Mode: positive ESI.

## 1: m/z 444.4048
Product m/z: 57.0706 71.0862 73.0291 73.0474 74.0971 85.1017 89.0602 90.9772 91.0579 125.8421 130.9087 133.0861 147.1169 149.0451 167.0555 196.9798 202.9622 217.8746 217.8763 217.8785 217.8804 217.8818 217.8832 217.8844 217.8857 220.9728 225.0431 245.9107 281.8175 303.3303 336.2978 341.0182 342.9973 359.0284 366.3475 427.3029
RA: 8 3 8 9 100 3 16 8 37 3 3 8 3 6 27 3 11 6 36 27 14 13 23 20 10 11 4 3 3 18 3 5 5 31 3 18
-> Fragments with one fitting formula: 149.0451 C5H9O5+, 133.0861 C6H13O3+, 89.0602 C4H9O2+, 74.0971 C4H12N+, 73.0291 C3H5O2+, 57.0706 C4H9+. Formula: undetermined. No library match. Elutes at 32.3 min.

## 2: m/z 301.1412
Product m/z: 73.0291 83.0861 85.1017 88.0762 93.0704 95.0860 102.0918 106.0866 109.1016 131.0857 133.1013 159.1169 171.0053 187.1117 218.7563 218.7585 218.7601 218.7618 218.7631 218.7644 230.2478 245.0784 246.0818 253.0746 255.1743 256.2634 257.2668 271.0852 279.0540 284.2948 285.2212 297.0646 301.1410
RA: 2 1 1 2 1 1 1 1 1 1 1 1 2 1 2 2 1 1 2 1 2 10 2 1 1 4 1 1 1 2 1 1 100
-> [M+Na]+ of C16H22O4; a weak lead is Dibutyl phthalate, CCCCOC(=O)c1ccccc1C(=O)OCCCC or something close to it. Elutes at 32.1 min.

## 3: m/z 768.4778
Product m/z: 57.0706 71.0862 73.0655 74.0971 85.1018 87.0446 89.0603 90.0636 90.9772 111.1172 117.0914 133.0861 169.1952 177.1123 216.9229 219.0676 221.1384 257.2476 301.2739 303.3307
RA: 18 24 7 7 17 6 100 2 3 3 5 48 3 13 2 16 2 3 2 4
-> Tentative composition C34H74NO15S+. Estimated probability 0.58. Elutes at 32.0 min.
Structure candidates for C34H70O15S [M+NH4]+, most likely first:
  CCCCCCCCCCCCOCCOCCOCCOCCOCCOCCOCCOCCOCCOCCOCCOS(=O)(=O)O, p=0.49
  none of these, p=0.51
Peaks:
  57.0706 = C4H9+
  71.0862 = C5H11+
  73.0655 = C4H9O+
  85.1018 = C6H13+
  87.0446 = C4H7O2+
  89.0603 = C4H9O2+
  117.0914 = C6H13O2+
  133.0861 = C6H13O3+
  177.1123 = C8H17O4+
  219.0676 = C15H9NO+•

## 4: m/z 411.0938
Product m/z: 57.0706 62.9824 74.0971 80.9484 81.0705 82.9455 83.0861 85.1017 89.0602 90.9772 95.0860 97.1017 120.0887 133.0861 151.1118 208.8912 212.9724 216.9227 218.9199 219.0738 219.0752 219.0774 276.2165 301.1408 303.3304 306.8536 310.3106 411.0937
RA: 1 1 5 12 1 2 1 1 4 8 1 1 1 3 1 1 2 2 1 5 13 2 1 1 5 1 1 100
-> Fragments with one fitting formula: 133.0861 C6H13O3+, 97.1017 C7H13+, 95.0860 C7H11+, 89.0602 C4H9O2+, 85.1017 C6H13+, 83.0861 C6H11+, 81.0705 C6H9+, 74.0971 C4H12N+, 57.0706 C4H9+. Formula: undetermined. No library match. Elutes at 32.2 min.

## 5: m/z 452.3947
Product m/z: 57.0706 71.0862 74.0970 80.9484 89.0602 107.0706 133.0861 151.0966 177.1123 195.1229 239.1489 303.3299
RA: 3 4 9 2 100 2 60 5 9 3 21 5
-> [M+NH4]+ of C24H50O6; a weak lead is CCCCCCCCCCCCCCOCCOCCOCCOCCOCCO or something close to it. Class: Organooxygen compounds. Estimated probability 0.52. Elutes at 32.3 min.
Structure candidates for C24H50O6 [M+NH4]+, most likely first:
  CCCCCCCCCCCCCCOCCOCCOCCOCCOCCO, p=0.43
  none of these, p=0.57
Peaks:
  151.0966 = C6H15O4+
  239.1489 = C10H23O6+

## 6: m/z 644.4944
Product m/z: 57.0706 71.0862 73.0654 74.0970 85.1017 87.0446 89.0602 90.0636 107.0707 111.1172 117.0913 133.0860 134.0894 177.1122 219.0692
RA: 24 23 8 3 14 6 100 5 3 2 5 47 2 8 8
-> [M+NH4]+ of C32H66O11; a weak lead is CCCCCCCCCCCCOCCOCCOCCOCCOCCOCCOCCOCCOCCOCCO or something close to it. Estimated probability 0.52. Elutes at 32.2 min.
Structure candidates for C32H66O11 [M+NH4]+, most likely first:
  CCCCCCCCCCCCOCCOCCOCCOCCOCCOCCOCCOCCOCCOCCO, p=0.34
  none of these, p=0.66
Peaks:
  57.0706 = C4H9+
  71.0862 = C5H11+
  73.0654 = C4H9O+
  85.1017 = C6H13+
  87.0446 = C4H7O2+
  89.0602 = C4H9O2+
  117.0913 = C6H13O2+
  133.0860 = C6H13O3+
  177.1122 = C8H17O4+

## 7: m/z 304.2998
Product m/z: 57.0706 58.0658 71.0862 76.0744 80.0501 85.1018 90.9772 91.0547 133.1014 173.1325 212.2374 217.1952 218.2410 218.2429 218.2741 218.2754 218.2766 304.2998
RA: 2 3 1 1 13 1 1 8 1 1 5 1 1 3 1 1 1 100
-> [M]+ of C21H38N; a weak lead is Benzododecinium, CCCCCCCCCCCC[N+](C)(C)Cc1ccccc1 or something close to it. Estimated probability 0.55. Elutes at 32.3 min.
Structure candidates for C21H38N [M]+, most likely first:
  Benzododecinium, CCCCCCCCCCCC[N+](C)(C)Cc1ccccc1, p=0.55
  Cetylpyridinium, CCCCCCCCCCCCCCCC[n+]1ccccc1, p=0.06
  none of these, p=0.39
Peaks:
  57.0706 = C4H9+
  58.0658 = C3H8N+
  71.0862 = C5H11+
  80.0501 = C5H6N+
  85.1018 = C6H13+
  91.0547 = C7H7+
  133.1014 = C10H13+
  212.2374 = C14H30N+
  217.1952 = C16H25+
  304.2998 = precursor

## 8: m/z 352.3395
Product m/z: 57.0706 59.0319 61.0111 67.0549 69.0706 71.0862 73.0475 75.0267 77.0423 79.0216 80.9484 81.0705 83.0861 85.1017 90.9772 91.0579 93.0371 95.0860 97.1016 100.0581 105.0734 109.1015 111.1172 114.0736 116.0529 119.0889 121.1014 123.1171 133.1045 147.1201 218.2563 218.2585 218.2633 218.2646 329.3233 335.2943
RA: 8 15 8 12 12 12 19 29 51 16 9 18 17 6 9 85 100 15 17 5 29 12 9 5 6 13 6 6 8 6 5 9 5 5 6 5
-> Fragments with one fitting formula: 123.1171 C9H15+, 121.1014 C9H13+, 111.1172 C8H15+, 109.1015 C8H13+, 97.1016 C7H13+, 95.0860 C7H11+, 85.1017 C6H13+, 83.0861 C6H11+, 81.0705 C6H9+, 71.0862 C5H11+, 69.0706 C5H9+, 67.0549 C5H7+, 57.0706 C4H9+. Formula: undetermined. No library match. Elutes at 32.2 min.

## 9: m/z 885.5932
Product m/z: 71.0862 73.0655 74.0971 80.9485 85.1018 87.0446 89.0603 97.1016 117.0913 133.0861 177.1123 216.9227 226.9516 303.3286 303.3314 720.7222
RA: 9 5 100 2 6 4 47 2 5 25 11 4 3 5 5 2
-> Fragments with one fitting formula: 133.0861 C6H13O3+, 89.0603 C4H9O2+, 85.1018 C6H13+, 74.0971 C4H12N+, 73.0655 C4H9O+, 71.0862 C5H11+. Formula: undetermined. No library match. Elutes at 32.0 min.

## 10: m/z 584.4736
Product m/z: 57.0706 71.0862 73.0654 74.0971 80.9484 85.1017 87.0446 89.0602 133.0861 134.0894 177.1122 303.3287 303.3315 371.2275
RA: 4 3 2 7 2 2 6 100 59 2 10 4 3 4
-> [M+NH4]+ of C30H62O9; a weak lead is CCCCCCCCCCCCCCOCCOCCOCCOCCOCCOCCOCCOCCO or something close to it. Class: Organooxygen compounds. Estimated probability 0.59. Elutes at 32.2 min.
Structure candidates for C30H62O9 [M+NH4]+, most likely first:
  CCCCCCCCCCCCCCOCCOCCOCCOCCOCCOCCOCCOCCO, p=0.59
  none of these, p=0.41
Peaks:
  57.0706 = C4H9+
  87.0446 = C4H7O2+
  89.0602 = C4H9O2+
  133.0861 = C6H13O3+
  177.1122 = C8H17O4+

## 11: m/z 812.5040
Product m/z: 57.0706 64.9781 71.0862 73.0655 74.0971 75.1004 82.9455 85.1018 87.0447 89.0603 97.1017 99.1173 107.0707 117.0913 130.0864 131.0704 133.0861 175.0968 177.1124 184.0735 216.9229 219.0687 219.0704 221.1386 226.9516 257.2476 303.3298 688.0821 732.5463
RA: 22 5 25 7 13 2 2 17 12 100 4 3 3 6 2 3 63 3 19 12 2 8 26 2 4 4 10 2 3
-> [M+NH4]+ of C36H74O16S; a weak lead is CCCCCCCCCCCCOCCOCCOCCOCCOCCOCCOCCOCCOCCOCCOCCOCCOS(=O)(=O)O or something close to it. Estimated probability 0.51. Elutes at 32.0 min.
Structure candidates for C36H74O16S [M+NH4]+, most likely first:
  CCCCCCCCCCCCOCCOCCOCCOCCOCCOCCOCCOCCOCCOCCOCCOCCOS(=O)(=O)O, p=0.51
  none of these, p=0.49
Peaks:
  57.0706 = C4H9+
  71.0862 = C5H11+
  73.0655 = C4H9O+
  85.1018 = C6H13+
  87.0447 = C4H7O2+
  89.0603 = C4H9O2+
  97.1017 = C7H13+
  117.0913 = C6H13O2+
  133.0861 = C6H13O3+
  177.1124 = C8H17O4+
  184.0735 = C9H12O4+•

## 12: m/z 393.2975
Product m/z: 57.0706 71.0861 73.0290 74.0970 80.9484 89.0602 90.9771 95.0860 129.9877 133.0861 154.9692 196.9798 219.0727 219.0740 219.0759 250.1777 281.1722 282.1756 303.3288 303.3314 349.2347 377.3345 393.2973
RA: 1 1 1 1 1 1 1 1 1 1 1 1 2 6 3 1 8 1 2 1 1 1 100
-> Tentative composition C22H42NaO4+. This spectrum alone may not be enough to confirm it. Elutes at 32.3 min.

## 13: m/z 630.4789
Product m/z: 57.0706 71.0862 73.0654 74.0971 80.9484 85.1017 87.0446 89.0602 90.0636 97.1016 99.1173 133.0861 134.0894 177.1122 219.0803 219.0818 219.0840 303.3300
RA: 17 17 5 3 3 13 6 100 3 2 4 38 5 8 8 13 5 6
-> [M+NH4]+ of C31H64O11; a weak lead is CCCCCCCCCCCOCCOCCOCCOCCOCCOCCOCCOCCOCCOCCO or something close to it. Class: Organooxygen compounds. Estimated probability 0.58. Elutes at 32.4 min.
Structure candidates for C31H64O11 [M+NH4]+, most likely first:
  CCCCCCCCCCCOCCOCCOCCOCCOCCOCCOCCOCCOCCOCCO, p=0.58
  none of these, p=0.42
Peaks:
  57.0706 = C4H9+
  71.0862 = C5H11+
  73.0654 = C4H9O+
  85.1017 = C6H13+
  87.0446 = C4H7O2+
  89.0602 = C4H9O2+
  133.0861 = C6H13O3+
  177.1122 = C8H17O4+

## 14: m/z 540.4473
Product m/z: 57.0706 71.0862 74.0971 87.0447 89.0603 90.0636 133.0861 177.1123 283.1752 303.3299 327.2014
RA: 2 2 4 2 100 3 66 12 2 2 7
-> [M+NH4]+ of C28H58O8; a weak lead is CCCCCCCCCCCCCCOCCOCCOCCOCCOCCOCCOCCO or something close to it. Class: Organooxygen compounds. Estimated probability 0.59. Elutes at 32.0 min.
Structure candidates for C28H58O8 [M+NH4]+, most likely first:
  CCCCCCCCCCCCCCOCCOCCOCCOCCOCCOCCOCCO, p=0.59
  none of these, p=0.41
Peaks:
  327.2014 = C14H31O8+

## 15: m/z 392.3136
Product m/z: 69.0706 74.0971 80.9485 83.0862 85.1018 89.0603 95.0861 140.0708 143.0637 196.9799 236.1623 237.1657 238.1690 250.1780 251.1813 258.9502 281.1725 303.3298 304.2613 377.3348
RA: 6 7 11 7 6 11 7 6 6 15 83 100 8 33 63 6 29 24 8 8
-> Fragments with one fitting formula: 140.0708 C7H10NO2+, 95.0861 C7H11+, 89.0603 C4H9O2+, 85.1018 C6H13+, 83.0862 C6H11+, 74.0971 C4H12N+, 69.0706 C5H9+. Formula: undetermined. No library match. Elutes at 32.1 min.

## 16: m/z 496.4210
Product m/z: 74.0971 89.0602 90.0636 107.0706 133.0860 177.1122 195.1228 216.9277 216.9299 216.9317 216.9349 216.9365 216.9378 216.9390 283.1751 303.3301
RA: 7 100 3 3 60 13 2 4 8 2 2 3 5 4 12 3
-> C26H58NO7+; most likely C26H54O7 as [M+NH4]+. No structure assigned. Estimated probability 0.88. Elutes at 32.3 min.
Structure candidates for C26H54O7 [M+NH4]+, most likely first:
  3,6,9,12,15,18-Hexaoxadotriacontan-1-ol, CCCCCCCCCCCCCCOCCOCCOCCOCCOCCOCCO, p=0.30
  CCCCCCCCCCCCC(C)OCCOCCOCCOCCOCCOCCO (in silico), p=0.07
  none of these, p=0.63
Peaks:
  283.1751 = C12H27O7+

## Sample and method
Species: Vipera
Acquired on: Q Exactive HF
Preparation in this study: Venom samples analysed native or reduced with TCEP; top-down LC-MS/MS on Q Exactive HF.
Material: venom
Treatment: native (not reduced)
Data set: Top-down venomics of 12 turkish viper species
